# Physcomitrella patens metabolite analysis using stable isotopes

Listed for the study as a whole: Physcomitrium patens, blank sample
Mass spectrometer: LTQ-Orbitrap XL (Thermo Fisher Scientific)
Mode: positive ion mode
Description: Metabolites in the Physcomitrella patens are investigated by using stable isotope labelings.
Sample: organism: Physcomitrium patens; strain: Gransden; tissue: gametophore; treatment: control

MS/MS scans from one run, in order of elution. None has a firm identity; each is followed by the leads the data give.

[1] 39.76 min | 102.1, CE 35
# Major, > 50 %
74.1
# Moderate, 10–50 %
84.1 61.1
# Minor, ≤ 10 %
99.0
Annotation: Tentative composition C5H12NO+.

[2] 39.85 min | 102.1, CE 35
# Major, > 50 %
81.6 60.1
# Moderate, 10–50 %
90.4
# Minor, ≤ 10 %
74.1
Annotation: Tentative composition C5H12NO+. This scan alone may not settle the call.

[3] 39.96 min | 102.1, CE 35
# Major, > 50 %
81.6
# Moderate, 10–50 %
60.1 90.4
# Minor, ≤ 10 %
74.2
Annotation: Tentative composition C5H12NO+. This scan alone may not settle the call.

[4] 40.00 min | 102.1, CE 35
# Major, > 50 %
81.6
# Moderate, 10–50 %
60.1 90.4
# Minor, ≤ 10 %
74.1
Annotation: Tentative composition C5H12NO+. This scan alone may not settle the call.

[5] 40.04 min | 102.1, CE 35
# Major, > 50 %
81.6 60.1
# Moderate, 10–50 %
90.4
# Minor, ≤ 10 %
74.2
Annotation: Tentative composition C5H12NO+. This scan alone may not settle the call.

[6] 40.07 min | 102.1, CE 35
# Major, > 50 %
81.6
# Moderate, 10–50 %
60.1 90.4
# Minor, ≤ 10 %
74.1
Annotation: Ion formula C5H12NO+; adduct and structure open. This scan alone may not settle the call.

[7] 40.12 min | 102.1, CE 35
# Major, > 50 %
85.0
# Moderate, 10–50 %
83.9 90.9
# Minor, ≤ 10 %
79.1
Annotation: Tentative composition C5H12NO+. This scan alone may not settle the call.

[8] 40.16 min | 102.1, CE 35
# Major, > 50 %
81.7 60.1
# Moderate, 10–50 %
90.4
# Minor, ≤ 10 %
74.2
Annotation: Ion formula C5H12NO+; adduct and structure open. This scan alone may not settle the call.

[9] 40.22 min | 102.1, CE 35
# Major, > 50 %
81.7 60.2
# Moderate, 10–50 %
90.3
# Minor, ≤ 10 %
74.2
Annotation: Ion formula C5H12NO+; adduct and structure open. This scan alone may not settle the call.

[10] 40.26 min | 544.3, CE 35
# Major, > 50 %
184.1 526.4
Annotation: Tentative composition C28H51NO7P+. This scan alone may not settle the call. Estimated probability 0.75.

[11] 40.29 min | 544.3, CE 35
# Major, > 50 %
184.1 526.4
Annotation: Tentative composition C28H51NO7P+. Class: Glycerophospholipids. Estimated probability 0.76.

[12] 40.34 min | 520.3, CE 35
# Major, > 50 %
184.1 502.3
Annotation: Tentative composition C26H51NO7P+. This scan alone may not settle the call.

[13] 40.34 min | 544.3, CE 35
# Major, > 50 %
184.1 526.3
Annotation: Tentative composition C28H51NO7P+. This scan alone may not settle the call. Estimated probability 0.75.

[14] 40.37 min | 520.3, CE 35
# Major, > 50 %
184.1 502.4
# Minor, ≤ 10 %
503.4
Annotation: Tentatively the lipid LPC 18:2 (C26H50NO7P, [M+H]+). This scan alone may not settle the call. Estimated probability 0.67.

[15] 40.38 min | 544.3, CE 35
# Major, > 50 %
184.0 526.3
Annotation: Tentative composition C28H51NO7P+. This scan alone may not settle the call.

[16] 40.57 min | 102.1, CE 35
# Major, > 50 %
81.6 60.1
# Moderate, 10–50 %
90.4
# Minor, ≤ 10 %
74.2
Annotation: Ion formula C5H12NO+; adduct and structure open. This scan alone may not settle the call.

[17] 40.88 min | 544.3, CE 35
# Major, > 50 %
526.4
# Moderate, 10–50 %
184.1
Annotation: Tentative composition C28H51NO7P+. This scan alone may not settle the call.

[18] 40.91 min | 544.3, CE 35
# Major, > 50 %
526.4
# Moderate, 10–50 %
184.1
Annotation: Tentative composition C28H51NO7P+. This scan alone may not settle the call.

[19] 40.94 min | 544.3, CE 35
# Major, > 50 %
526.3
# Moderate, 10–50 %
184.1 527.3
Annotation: Tentative composition C28H51NO7P+. This scan alone may not settle the call.
